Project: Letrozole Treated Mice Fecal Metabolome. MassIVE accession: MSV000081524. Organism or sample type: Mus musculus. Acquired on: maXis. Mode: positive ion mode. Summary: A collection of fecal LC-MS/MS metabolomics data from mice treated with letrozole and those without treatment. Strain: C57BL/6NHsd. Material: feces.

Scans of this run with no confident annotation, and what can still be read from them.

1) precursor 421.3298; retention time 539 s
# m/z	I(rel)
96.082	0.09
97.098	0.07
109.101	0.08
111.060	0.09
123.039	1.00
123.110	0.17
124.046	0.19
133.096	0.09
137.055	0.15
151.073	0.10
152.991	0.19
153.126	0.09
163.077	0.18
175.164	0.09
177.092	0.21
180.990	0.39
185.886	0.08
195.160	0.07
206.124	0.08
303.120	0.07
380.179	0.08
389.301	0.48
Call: Tentative composition C26H45O4+. Much of the strong signal is not assigned to this ion.

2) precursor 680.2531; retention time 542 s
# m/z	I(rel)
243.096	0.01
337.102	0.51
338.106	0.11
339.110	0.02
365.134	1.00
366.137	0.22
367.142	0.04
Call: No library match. Formula candidates: C32H42NO15+, score 0.33.

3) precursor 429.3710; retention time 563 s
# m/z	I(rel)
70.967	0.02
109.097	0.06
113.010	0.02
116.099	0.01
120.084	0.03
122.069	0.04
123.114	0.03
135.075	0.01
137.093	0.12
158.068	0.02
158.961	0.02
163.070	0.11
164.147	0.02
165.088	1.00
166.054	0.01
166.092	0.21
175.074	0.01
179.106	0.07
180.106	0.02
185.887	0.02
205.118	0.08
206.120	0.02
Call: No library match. Formula candidates: C29H49O2+, score 0.11.

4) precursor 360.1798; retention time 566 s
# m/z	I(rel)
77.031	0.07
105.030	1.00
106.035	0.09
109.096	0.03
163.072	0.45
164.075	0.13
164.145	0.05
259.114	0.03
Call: Tentative composition C20H26NO5+. This ion alone may not settle the call. Much of the strong signal is not assigned to this ion.

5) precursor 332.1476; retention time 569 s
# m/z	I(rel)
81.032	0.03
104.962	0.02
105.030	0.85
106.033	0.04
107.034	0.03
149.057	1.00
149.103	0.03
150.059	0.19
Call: The ion is C18H22NO5+. This ion alone may not settle the call. Much of the strong signal is not assigned to this ion.

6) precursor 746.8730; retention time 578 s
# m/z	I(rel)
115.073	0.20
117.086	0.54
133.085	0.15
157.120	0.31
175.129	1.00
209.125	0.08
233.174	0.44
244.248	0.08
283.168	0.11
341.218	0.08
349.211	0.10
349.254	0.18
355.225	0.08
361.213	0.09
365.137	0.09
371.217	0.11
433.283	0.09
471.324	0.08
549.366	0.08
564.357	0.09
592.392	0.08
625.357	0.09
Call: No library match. No formula scored well.

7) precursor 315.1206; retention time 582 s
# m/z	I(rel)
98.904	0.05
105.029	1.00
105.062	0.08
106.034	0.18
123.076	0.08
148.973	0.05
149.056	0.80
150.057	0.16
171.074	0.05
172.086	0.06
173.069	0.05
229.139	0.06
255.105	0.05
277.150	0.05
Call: The ion is C18H19O5+. This scan alone may not settle the call. Much of the strong signal is not assigned to this ion.

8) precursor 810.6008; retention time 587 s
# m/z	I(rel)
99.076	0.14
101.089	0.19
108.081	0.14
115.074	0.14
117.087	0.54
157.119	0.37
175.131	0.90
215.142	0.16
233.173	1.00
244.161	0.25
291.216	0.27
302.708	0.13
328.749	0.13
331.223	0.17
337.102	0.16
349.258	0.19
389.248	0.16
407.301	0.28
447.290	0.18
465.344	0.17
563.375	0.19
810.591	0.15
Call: Tentative composition C46H85NO8P+. This scan alone may not settle the call. (p = 0.73).
Assigned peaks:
  810.591: precursor
  465.344: C28H50O3P+
  349.258: C21H35NO3+•
  331.223: C21H31O3+
  291.216: C18H29NO2+•
  233.173: C12H25O4+
  215.142: C15H19O+
  175.131: C9H19O3+
  115.074: C6H11O2+

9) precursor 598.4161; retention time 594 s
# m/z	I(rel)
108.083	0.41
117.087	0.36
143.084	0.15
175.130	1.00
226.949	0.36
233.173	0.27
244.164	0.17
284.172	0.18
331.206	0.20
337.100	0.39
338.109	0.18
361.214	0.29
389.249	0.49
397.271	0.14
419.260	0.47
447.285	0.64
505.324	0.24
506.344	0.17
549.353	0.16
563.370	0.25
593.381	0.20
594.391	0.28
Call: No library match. No formula scored well. By mass alone: 143.084 C11H11+.

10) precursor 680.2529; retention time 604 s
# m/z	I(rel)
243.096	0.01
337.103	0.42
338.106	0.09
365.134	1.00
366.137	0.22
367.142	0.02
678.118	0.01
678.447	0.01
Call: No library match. Formula candidates: C32H42NO15+, score 0.31.

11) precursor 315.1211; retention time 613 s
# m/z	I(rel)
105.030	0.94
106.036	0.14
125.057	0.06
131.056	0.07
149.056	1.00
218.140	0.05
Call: The ion is C18H19O5+. This scan alone may not settle the call. Much of the strong signal is not assigned to this ion.

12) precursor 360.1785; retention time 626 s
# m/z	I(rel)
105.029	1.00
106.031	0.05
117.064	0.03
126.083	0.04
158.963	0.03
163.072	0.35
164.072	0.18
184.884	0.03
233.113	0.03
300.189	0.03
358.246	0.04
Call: Tentative composition C20H26NO5+. The call may need more than this one scan. Much of the strong signal is not assigned to this ion.

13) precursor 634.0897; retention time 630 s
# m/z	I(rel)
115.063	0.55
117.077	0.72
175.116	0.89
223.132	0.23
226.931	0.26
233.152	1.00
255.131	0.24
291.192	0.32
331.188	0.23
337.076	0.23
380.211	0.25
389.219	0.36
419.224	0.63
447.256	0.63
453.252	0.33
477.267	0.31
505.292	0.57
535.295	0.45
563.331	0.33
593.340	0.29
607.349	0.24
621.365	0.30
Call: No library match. No formula scored well.

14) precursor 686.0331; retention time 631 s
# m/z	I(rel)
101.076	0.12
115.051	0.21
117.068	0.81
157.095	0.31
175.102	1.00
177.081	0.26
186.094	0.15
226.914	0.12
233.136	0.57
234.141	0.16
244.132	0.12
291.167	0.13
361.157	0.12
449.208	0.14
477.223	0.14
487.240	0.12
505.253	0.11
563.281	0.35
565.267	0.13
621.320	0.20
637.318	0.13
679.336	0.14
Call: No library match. No formula scored well.

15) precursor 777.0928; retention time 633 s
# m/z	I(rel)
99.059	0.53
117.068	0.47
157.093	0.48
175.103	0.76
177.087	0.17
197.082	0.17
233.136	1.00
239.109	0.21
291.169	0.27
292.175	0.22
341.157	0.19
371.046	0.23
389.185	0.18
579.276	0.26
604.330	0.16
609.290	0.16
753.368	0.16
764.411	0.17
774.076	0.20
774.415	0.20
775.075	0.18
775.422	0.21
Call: Tentative composition C36H25O20+. This scan alone may not settle the call. Much of the strong signal is not assigned to this ion.

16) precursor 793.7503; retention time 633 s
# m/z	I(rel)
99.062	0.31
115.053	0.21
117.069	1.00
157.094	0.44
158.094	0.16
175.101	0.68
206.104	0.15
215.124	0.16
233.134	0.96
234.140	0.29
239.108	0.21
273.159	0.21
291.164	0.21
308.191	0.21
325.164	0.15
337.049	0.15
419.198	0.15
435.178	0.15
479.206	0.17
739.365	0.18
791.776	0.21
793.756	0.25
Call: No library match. No formula scored well. By mass alone: 117.069 C9H9+, 115.053 C9H7+.

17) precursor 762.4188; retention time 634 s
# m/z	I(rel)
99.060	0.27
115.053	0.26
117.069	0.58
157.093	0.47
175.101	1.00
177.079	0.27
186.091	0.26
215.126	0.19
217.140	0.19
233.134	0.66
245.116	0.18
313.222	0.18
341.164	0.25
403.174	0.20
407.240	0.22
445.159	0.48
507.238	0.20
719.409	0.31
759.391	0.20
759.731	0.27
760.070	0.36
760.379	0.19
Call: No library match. No formula scored well. Neutral losses: HNCO to 719.409. By mass alone: 117.069 C9H9+, 115.053 C9H7+.

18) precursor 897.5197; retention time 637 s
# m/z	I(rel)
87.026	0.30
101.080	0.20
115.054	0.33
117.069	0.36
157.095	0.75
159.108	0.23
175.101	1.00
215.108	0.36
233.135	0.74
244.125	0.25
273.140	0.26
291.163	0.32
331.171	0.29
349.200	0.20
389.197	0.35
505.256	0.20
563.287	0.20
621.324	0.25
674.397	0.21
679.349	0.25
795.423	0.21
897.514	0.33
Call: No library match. No formula scored well. By mass alone: 117.069 C9H9+, 115.054 C9H7+, 101.080 C3H9N4+.

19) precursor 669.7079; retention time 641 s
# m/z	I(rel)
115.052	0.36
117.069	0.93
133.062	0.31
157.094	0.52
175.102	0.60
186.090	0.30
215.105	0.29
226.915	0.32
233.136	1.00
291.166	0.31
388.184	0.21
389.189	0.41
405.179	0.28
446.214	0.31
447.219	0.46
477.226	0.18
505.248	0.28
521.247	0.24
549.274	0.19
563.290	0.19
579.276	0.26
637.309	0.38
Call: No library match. No formula scored well. By mass alone: 117.069 C9H9+, 115.052 C9H7+.

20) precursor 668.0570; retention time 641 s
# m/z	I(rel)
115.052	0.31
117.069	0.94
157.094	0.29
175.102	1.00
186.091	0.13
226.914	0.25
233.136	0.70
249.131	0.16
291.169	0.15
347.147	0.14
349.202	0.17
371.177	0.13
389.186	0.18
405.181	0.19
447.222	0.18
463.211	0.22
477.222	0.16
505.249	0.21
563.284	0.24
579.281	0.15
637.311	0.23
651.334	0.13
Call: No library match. No formula scored well. By mass alone: 117.069 C9H9+, 115.052 C9H7+.

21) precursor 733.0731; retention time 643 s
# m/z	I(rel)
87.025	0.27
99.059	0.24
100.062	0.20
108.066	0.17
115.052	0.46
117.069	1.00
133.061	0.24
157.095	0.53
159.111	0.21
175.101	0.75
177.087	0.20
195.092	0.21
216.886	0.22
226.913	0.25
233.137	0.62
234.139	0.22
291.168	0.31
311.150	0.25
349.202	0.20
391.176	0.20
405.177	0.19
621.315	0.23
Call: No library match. No formula scored well. By mass alone: 117.069 C9H9+, 115.052 C9H7+.

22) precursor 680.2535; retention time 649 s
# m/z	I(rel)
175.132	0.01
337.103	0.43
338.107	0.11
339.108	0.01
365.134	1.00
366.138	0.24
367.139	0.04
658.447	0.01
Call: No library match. Formula candidates: C32H42NO15+, score 0.33.
